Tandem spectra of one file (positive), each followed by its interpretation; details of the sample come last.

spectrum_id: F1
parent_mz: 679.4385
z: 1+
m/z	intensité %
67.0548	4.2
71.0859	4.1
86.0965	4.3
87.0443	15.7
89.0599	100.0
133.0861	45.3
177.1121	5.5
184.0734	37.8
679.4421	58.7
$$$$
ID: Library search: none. Candidate ion formulas, none certain: C38H63O10+, score 0.10. Small ions: 133.0861 C6H13O3+, 89.0599 C4H9O2+, 87.0443 C4H7O2+. Elutes at 7.2 min.

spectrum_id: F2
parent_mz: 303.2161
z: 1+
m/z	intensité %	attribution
57.0704	13.0	C4H9+
71.0131	17.1	C3H3O2+
89.0234	100.0	C3H5O3+
145.0861	19.0	C7H13O3+
$$$$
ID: Tentatively dibutyl 2-butoxybutanedioate, CCCCOC(=O)CC(OCCCC)C(=O)OCCCC (C16H30O5, [M+H]+). Estimated probability 0.60. Elutes at 7.2 min.
Candidates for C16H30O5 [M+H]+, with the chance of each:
- dibutyl 2-butoxybutanedioate, CCCCOC(=O)CC(OCCCC)C(=O)OCCCC 60%
- bis(2-methylpropyl) 2-(2-methylpropoxy)butanedioate, CC(C)COC(=O)CC(OCC(C)C)C(=O)OCC(C)C 9%
- other 31%

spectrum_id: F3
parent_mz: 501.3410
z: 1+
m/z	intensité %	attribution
57.0702	0.6	C4H9+
71.0859	0.7	C5H11+
95.0854	0.6	C7H11+
121.1009	0.6
258.9669	3.6
319.1400	2.5
443.3342	11.7	C23H48NaO6+
444.3360	0.8
501.3387	100.0	C25H50NaO8+ precursor
$$$$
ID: Likely CCCCCCCCCCCCCOCCOCCOCCOCCOCCOCC(=O)O or a close isomer (C25H50O8, [M+Na]+). Class: Carboxylic acids and derivatives. Estimated probability 0.71. Elutes at 7.2 min.
Candidates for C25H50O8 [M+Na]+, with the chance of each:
- CCCCCCCCCCCCCOCCOCCOCCOCCOCCOCC(=O)O 71%
- other 29%

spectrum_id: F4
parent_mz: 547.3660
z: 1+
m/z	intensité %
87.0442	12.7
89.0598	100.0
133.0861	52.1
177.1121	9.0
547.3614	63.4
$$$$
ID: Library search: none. Candidate ion formulas, none certain: C29H55O7S+, score 0.82. Top candidate: [M+H]+ of C29H54O7S. Small ions: 133.0861 C6H13O3+, 89.0598 C4H9O2+, 87.0442 C4H7O2+. Elutes at 7.3 min.

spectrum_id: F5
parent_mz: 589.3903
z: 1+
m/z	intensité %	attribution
57.0705	11.4	C4H9+
67.0543	6.5	C5H7+
69.0700	6.8	C5H9+
71.0860	10.6	C5H11+
81.0701	12.8	C6H9+
83.0856	5.7	C6H11+
93.0693	7.0	C7H9+
95.0856	11.9	C7H11+
107.0855	5.7	C8H11+
109.1007	6.9	C8H13+
277.2143	10.4	C16H30NaO2+
409.3426	6.7
531.3874	21.7
589.3907	100.0	C29H58NaO10+ precursor
$$$$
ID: Ion C29H58NaO10+, likely [M+Na]+ of C29H58O10; structure open. Estimated probability 0.79. Elutes at 7.3 min.
Candidates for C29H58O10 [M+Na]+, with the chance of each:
- CCCCCCCCCCCCCOCCOCCOCCOCCOCCOCCOCCOCC(=O)O 44%
- other 56%

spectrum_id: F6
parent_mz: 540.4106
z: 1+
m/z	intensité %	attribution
57.0704	35.1	C4H9+
59.0497	11.0	C3H7O+
71.0859	42.5	C5H11+
85.1014	29.9	C6H13+
87.0442	24.7	C4H7O2+
89.0598	56.9	C4H9O2+
103.0391	100.0	C4H7O3+
103.0755	17.9	C5H11O2+
131.0702	10.3	C6H11O3+
133.0861	49.7	C6H13O3+
147.0653	12.3	C6H11O4+
177.1123	10.7	C8H17O4+
283.2629	11.3	C18H35O2+
340.3217	19.1
$$$$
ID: Tentatively CCCCCCCCCCCCCOCCOCCOCCOCCOCCOCCOCC(=O)O or a related isomer (C27H54O9, [M+NH4]+). Class: Carboxylic acids and derivatives. Estimated probability 0.67. Elutes at 7.3 min.
Candidates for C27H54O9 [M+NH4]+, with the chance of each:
- CCCCCCCCCCCCCOCCOCCOCCOCCOCCOCCOCC(=O)O 67%
- other 33%

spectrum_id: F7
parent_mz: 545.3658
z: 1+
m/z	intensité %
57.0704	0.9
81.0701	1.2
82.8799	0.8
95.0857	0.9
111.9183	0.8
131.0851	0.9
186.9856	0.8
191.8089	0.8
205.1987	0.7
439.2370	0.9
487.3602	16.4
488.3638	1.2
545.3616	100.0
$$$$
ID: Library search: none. Candidate ion formulas, none certain: C33H53O4S+, score 0.63. Top candidate: [M+H]+ of C33H52O4S. Assuming C33H53O4S+: fragments: 487.3602 C31H51O2S+, 131.0851 C10H11+, 95.0857 C7H11+, 81.0701 C6H9+, 57.0704 C4H9+. Elutes at 7.3 min.

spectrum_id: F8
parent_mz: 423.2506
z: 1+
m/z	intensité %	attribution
152.9949	19.6	C3H6O5P+
162.9792	20.0	C4H4O5P+
180.9898	100.0	C4H6O6P+
237.0525	10.5	C8H14O6P+
$$$$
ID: Tentatively dibutyl 2-dibutoxyphosphorylbutanedioate, CCCCOC(=O)CC(C(=O)OCCCC)P(=O)(OCCCC)OCCCC (C20H39O7P, [M+H]+). Class: Organic phosphonic acids and derivatives. Estimated probability 0.63. Elutes at 7.3 min.
Candidates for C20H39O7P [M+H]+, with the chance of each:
- dibutyl 2-dibutoxyphosphorylbutanedioate, CCCCOC(=O)CC(C(=O)OCCCC)P(=O)(OCCCC)OCCCC 63%
- other 37%

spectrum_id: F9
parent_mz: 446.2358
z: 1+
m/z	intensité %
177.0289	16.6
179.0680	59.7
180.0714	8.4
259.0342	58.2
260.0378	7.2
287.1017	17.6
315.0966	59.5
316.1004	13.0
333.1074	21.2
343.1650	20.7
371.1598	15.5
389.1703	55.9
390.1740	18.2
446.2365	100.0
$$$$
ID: Ion C20H39NaO7P+, likely [M+Na]+ of C20H39O7P; structure open. The selected precursor is its M+1 isotope peak. Estimated probability 0.78. Elutes at 7.3 min.

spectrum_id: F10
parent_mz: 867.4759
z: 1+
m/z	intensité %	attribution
179.0681	6.1	C8H12NaO3+
259.0341	6.8	C8H13NaO6P+
315.0969	11.5	C12H21NaO6P+
389.1703	11.6	C16H31NaO7P+
445.2330	100.0	C20H39NaO7P+
446.2365	9.8
$$$$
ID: Best ion formula, uncertain: C40H78NaO14P2+. Estimated probability 0.73. Elutes at 7.3 min.

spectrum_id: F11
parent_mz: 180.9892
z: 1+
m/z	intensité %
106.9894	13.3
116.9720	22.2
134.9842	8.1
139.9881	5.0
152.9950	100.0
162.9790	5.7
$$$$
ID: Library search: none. Candidate ion formulas, none certain: C4H6O6P+, score 0.77; C5H6ClO5+, score 0.10. Top candidate: [M+H]+ of C4H5O6P. Assuming C4H6O6P+: fragment formulas: 162.9790 C4H4O5P+, 152.9950 C3H6O5P+, 134.9842 C3H4O4P+, 106.9894 C2H4O3P+. Losses from the precursor: CO to 152.9950, C2H2O3 to 106.9894. Elutes at 7.3 min.

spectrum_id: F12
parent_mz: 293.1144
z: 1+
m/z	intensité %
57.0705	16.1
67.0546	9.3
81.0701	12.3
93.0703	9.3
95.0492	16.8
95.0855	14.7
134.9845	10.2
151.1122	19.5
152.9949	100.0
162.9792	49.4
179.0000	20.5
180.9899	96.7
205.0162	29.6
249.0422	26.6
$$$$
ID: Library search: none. Candidate ion formulas, none certain: C12H22O6P+, score 0.50. Top candidate: [M+H]+ of C12H21O6P. Assuming C12H22O6P+: peaks explained: 180.9899 C4H6O6P+, 162.9792 C4H4O5P+, 152.9949 C3H6O5P+, 151.1122 C10H15O+, 134.9845 C3H4O4P+, 95.0855 C7H11+, 95.0492 C6H7O+, 93.0703 C7H9+, 81.0701 C6H9+, 67.0546 C5H7+, 57.0705 C4H9+. Elutes at 7.3 min.

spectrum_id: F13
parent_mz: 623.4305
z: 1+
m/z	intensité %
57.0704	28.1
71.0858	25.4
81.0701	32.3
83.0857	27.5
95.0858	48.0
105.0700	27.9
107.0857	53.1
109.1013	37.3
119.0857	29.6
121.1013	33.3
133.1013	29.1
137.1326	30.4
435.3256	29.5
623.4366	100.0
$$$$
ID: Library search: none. Candidate ion formulas, none certain: C39H59O6+, score 0.69. Assuming C39H59O6+: fragments: 435.3256 C30H43O2+, 137.1326 C10H17+, 133.1013 C10H13+, 119.0857 C9H11+, 109.1013 C8H13+, 107.0857 C8H11+, 105.0700 C8H9+, 95.0858 C7H11+, 83.0857 C6H11+, 81.0701 C6H9+, 71.0858 C5H11+, 57.0704 C4H9+. Elutes at 7.3 min.

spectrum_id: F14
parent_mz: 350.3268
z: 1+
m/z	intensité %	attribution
57.0705	60.4	C4H9+
67.0547	6.7	C5H7+
71.0859	56.0	C5H11+
81.0701	17.3	C6H9+
85.1013	26.5	C6H13+
89.0599	100.0
95.0857	19.1	C7H11+
109.1014	14.9	C8H13+
133.0858	29.3
151.0968	64.7	C6H15O4+
152.9957	16.9
180.9896	17.8
331.2752	27.5
332.2771	9.8
$$$$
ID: Tentatively 2-[2-(2-tridecoxyethoxy)ethoxy]ethanol, CCCCCCCCCCCCCOCCOCCOCCO or a related isomer (C19H40O4, [M+NH4]+). Class: Organooxygen compounds. Estimated probability 0.54. Elutes at 7.3 min.
Candidates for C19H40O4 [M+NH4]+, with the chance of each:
- 2-[2-(2-tridecoxyethoxy)ethoxy]ethanol, CCCCCCCCCCCCCOCCOCCOCCO 54%
- 2-[2-[2-(11-methyldodecoxy)ethoxy]ethoxy]ethanol, CC(C)CCCCCCCCCCOCCOCCOCCO 7%
- other 39%

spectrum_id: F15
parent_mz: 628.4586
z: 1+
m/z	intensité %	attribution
57.0704	43.3	C4H9+
59.0496	9.3	C3H7O+
71.0859	44.3	C5H11+
73.0651	7.1	C4H9O+
85.1013	33.5	C6H13+
87.0442	24.1	C4H7O2+
89.0598	94.0	C4H9O2+
103.0391	100.0	C4H7O3+
103.0754	9.9	C5H11O2+
131.0701	9.4	C6H11O3+
133.0861	54.2	C6H13O3+
138.0915	13.5
147.0651	9.1	C6H11O4+
177.1123	14.9	C8H17O4+
$$$$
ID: Tentatively CCCCCCCCCCCCCOCCOCCOCCOCCOCCOCCOCCOCCOCC(=O)O or a related isomer (C31H62O11, [M+NH4]+). Class: Carboxylic acids and derivatives. Estimated probability 0.57. Elutes at 7.3 min.
Candidates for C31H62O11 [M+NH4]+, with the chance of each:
- CCCCCCCCCCCCCOCCOCCOCCOCCOCCOCCOCCOCCOCC(=O)O 57%
- other 43%

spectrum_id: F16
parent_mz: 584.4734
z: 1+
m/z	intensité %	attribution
57.0704	45.9	C4H9+
59.0496	9.4	C3H7O+
71.0859	49.9	C5H11+
73.0651	7.5	C4H9O+
85.1014	35.8	C6H13+
87.0442	25.2	C4H7O2+
89.0598	95.7	C4H9O2+
103.0391	100.0	C4H7O3+
103.0754	11.2	C5H11O2+
131.0704	11.6	C6H11O3+
133.0860	59.2	C6H13O3+
147.0651	11.3	C6H11O4+
177.1123	16.7	C8H17O4+
447.3470	6.2
$$$$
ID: Tentatively CCCCCCCCCCCCCCOCCOCCOCCOCCOCCOCCOCCOCCO or a related isomer (C30H62O9, [M+NH4]+). Class: Organooxygen compounds. Estimated probability 0.50. Elutes at 7.3 min.
Candidates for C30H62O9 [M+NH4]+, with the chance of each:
- CCCCCCCCCCCCCCOCCOCCOCCOCCOCCOCCOCCOCCO 50%
- other 50%

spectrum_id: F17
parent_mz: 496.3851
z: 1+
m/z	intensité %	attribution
57.0704	38.3	C4H9+
59.0497	11.6	C3H7O+
71.0859	36.4	C5H11+
85.1013	28.1	C6H13+
87.0442	25.3	C4H7O2+
89.0598	88.0	C4H9O2+
103.0391	100.0	C4H7O3+
103.0754	14.9	C5H11O2+
131.0703	17.5	C6H11O3+
133.0861	43.0	C6H13O3+
147.0649	8.5	C6H11O4+
175.0973	8.1	C8H15O4+
177.1124	18.0	C8H17O4+
297.1545	20.0	C12H25O8+
$$$$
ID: Tentatively CCCCCCCCCCCCCOCCOCCOCCOCCOCCOCC(=O)O or a related isomer (C25H50O8, [M+NH4]+). Class: Carboxylic acids and derivatives. Estimated probability 0.60. Elutes at 7.4 min.
Candidates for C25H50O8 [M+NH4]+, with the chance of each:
- CCCCCCCCCCCCCOCCOCCOCCOCCOCCOCC(=O)O 60%
- other 40%

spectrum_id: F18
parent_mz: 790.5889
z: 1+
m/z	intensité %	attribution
57.0704	21.3	C4H9+
71.0859	24.6	C5H11+
73.0651	8.2	C4H9O+
85.1013	17.5	C6H13+
87.0442	14.3	C4H7O2+
89.0598	100.0	C4H9O2+
117.0911	7.5	C6H13O2+
133.0861	52.7	C6H13O3+
177.1124	14.7	C8H17O4+
$$$$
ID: Ion C39H84NO14+, likely [M+NH4]+ of C39H80O14; structure open. Class: Organooxygen compounds. Estimated probability 0.90. Elutes at 7.4 min.
Candidates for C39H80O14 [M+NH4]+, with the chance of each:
- CCCCCCCCCCCCCOCCOCCOCCOCCOCCOCCOCCOCCOCCOCCOCCOCCOCCO 26%
- CC(C)CCCCCCCCCCOCCOCCOCCOCCOCCOCCOCCOCCOCCOCCOCCOCCOCCO 5%
- other 69%

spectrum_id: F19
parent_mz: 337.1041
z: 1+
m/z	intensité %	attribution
55.0547	2.4	C4H7+
57.0703	4.7	C4H9+
67.0546	6.2	C5H7+
69.0704	4.5	C5H9+
81.0701	10.6	C6H9+
83.0857	5.5	C6H11+
95.0858	8.4	C7H11+
97.1014	3.9	C7H13+
109.1014	7.0	C8H13+
179.0000	4.8
205.0162	7.6
249.0417	10.4
293.0681	6.5
337.1035	100.0	C18H18NaO5+ precursor
$$$$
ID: Ion C18H18NaO5+, likely [M+Na]+ of C18H18O5; structure open. A better scan would help confirm this. Estimated probability 0.75. Elutes at 7.4 min.

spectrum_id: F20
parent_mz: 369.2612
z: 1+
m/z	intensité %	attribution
55.0547	1.5	C4H7+
57.0703	6.5	C4H9+
67.0545	1.8	C5H7+
69.0701	1.6	C5H9+
71.0857	4.8	C5H11+
81.0699	4.8	C6H9+
95.0855	4.4	C7H11+
97.1013	3.2	C7H13+
109.1012	3.7	C8H13+
123.1168	1.3	C9H15+
125.0960	3.2	C8H13O+
133.1011	3.3	C10H13+
138.0321	1.4
369.2606	100.0	C19H38NaO5+ precursor
$$$$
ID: Ion C19H38NaO5+, likely [M+Na]+ of C19H38O5; structure open. Another ion of the same compound would help confirm this. Estimated probability 0.71. Elutes at 7.4 min.

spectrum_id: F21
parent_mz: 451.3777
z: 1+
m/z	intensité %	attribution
57.0704	51.5	C4H9+
71.0859	54.1	C5H11+
81.0701	38.4	C6H9+
85.1013	36.7	C6H13+
89.0599	54.7
95.0856	41.4	C7H11+
103.0391	86.5	C4H7O3+
103.0755	28.4	C5H11O2+
107.0857	25.6	C8H11+
109.1012	29.6	C8H13+
133.0861	51.0
143.0704	100.0	C7H11O3+
207.1230	36.3
433.3696	31.2	C28H49O3+
$$$$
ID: Best ion formula, uncertain: C28H51O4+. Another ion of the same compound would help confirm this. Estimated probability 0.67. Elutes at 7.4 min.

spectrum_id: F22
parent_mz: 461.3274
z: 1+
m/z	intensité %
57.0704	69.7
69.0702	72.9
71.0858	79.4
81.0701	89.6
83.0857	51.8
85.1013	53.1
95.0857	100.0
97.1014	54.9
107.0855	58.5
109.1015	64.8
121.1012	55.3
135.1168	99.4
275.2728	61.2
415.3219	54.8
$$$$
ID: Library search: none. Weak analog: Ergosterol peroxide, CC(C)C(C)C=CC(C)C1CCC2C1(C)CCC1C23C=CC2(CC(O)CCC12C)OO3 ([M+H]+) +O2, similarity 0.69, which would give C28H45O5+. Candidate ion formulas, none certain: C28H45O5+, score 0.89. Assuming C28H45O5+: fragments: 415.3219 C27H43O3+, 275.2728 C20H35+, 135.1168 C10H15+, 109.1015 C8H13+, 107.0855 C8H11+, 97.1014 C7H13+, 95.0857 C7H11+, 85.1013 C6H13+, 83.0857 C6H11+, 81.0701 C6H9+, 71.0858 C5H11+, 69.0702 C5H9+, 57.0704 C4H9+. Losses from the precursor: CH2O2 to 415.3219. Elutes at 7.4 min.

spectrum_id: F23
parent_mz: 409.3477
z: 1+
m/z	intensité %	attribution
57.0704	15.7	C4H9+
69.0703	19.7	C5H9+
71.0858	21.4	C5H11+
81.0701	17.2	C6H9+
87.0442	15.8
95.0856	24.1	C7H11+
107.0856	18.0	C8H11+
109.1013	18.8	C8H13+
121.1014	15.5
145.1014	18.8	C11H13+
159.1167	16.5	C12H15+
163.0968	20.7
391.3383	25.8
409.3484	100.0	C29H45O+ precursor
$$$$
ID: Best ion formula, uncertain: C29H45O+. Another ion of the same compound would help confirm this. Estimated probability 0.81. Elutes at 7.4 min.

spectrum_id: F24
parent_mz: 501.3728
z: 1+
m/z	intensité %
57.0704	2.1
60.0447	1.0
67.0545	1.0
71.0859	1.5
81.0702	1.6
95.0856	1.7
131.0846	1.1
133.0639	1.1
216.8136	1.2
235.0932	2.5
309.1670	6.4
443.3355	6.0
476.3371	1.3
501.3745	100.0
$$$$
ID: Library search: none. No confident formula. Small ions: 95.0856 C7H11+, 81.0702 C6H9+, 71.0859 C5H11+, 67.0545 C5H7+, 60.0447 C2H6NO+, 57.0704 C4H9+. Elutes at 7.4 min.

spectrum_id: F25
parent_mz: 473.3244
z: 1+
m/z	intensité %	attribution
69.0700	3.8	C5H9+
71.0858	5.9	C5H11+
81.0698	3.7	C6H9+
89.0599	3.2
95.0855	5.8	C7H11+
107.0857	64.9	C8H11+
108.0889	3.7
121.1011	9.5
135.1167	6.1	C10H15+
149.0965	15.0	C10H13O+
167.1069	80.4	C10H15O2+
473.3232	100.0	C27H46NaO5+ precursor
$$$$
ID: Best ion formula, uncertain: C27H46NaO5+. Estimated probability 0.59. Elutes at 7.4 min.

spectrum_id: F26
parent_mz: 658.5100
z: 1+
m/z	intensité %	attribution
57.0704	20.0	C4H9+
71.0859	22.7	C5H11+
73.0651	6.6	C4H9O+
85.1013	17.1	C6H13+
87.0442	8.7	C4H7O2+
89.0598	100.0	C4H9O2+
117.0911	4.6	C6H13O2+
133.0860	54.1	C6H13O3+
177.1123	16.3	C8H17O4+
$$$$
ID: Tentatively C13-Alcohol-10-ethoxylate, CCCCCCCCCCCCCOCCOCCOCCOCCOCCOCCOCCOCCOCCOCCO or a related isomer (C33H68O11, [M+NH4]+). Class: Organooxygen compounds. Estimated probability 0.53. Elutes at 7.4 min.
Candidates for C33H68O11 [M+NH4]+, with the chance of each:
- C13-Alcohol-10-ethoxylate, CCCCCCCCCCCCCOCCOCCOCCOCCOCCOCCOCCOCCOCCOCCO 38%
- CC(C)CCCCCCCCCCOCCOCCOCCOCCOCCOCCOCCOCCOCCOCCO 4%
- other 58%

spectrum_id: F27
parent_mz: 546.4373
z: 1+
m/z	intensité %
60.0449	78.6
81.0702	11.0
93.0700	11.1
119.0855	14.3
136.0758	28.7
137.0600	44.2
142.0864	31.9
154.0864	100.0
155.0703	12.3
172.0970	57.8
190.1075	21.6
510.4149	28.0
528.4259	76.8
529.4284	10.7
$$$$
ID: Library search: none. Candidate ion formulas, none certain: C30H60NO7+, score 0.86. Top candidate: [M+H]+ of C30H59NO7. Assuming C30H60NO7+: fragments: 528.4259 C30H58NO6+, 510.4149 C30H56NO5+, 190.1075 C8H16NO4+, 172.0970 C8H14NO3+, 155.0703 C8H11O3+, 154.0864 C8H12NO2+, 142.0864 C7H12NO2+, 137.0600 C8H9O2+, 136.0758 C8H10NO+, 119.0855 C9H11+, 93.0700 C7H9+, 81.0702 C6H9+, 60.0449 C2H6NO+. Losses from the precursor: H2O to 528.4259. Elutes at 7.5 min.

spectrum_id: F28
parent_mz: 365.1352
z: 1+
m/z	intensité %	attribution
57.0703	1.9	C4H9+
71.0859	1.8	C5H11+
81.0701	2.2	C6H9+
85.1013	1.4	C6H13+
95.0857	3.1	C7H11+
109.1010	2.0	C8H13+
119.0854	1.5	C9H11+
135.1175	1.4	C10H15+
157.1018	2.4	C12H13+
159.1168	2.9	C12H15+
165.8336	1.4
234.8866	1.3
243.0984	1.8	C13H16NaO3+
365.1365	100.0	C20H22NaO5+ precursor
$$$$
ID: Ion C20H22NaO5+, likely [M+Na]+ of C20H22O5; structure open. A better scan would help confirm this. Estimated probability 0.75. Elutes at 7.5 min.

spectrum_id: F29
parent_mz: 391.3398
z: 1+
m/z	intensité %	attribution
57.0704	84.7	C4H9+
71.0859	79.0	C5H11+
81.0699	10.6	C6H9+
85.1013	52.9	C6H13+
87.0443	13.9	C4H7O2+
89.0599	100.0
95.0856	6.7	C7H11+
103.0392	5.4	C4H7O3+
109.1012	6.4	C8H13+
133.0861	48.3
149.0237	10.7
177.1123	5.3
195.1231	29.0	C8H19O5+
391.3374	28.6
$$$$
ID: Tentatively 2-[2-[2-(2-tetradecoxyethoxy)ethoxy]ethoxy]ethanol, CCCCCCCCCCCCCCOCCOCCOCCOCCO or a related isomer (C22H46O5, [M+H]+). Class: Organooxygen compounds. Estimated probability 0.63. Elutes at 7.5 min.
Candidates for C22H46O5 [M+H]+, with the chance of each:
- 2-[2-[2-(2-tetradecoxyethoxy)ethoxy]ethoxy]ethanol, CCCCCCCCCCCCCCOCCOCCOCCOCCO 63%
- other 37%

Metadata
Organism: Homo sapiens
MS platform: Q Exactive
Extract: 90% ethanol
Method: C18 RP-UHPLC Q Exactive positive
Material: feces
Swab type: S3
Project: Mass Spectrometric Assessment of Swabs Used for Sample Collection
